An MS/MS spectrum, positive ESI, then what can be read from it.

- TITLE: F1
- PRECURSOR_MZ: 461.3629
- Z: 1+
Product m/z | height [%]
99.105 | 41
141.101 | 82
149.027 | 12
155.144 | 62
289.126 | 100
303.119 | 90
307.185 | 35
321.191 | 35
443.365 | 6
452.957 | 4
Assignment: Composition C29H49O4+; not identified further. This scan alone may not settle the call. Much of the strong signal is not assigned to this ion. RT 1038 s.

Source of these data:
Instrument: LTQ Velos ETD
Study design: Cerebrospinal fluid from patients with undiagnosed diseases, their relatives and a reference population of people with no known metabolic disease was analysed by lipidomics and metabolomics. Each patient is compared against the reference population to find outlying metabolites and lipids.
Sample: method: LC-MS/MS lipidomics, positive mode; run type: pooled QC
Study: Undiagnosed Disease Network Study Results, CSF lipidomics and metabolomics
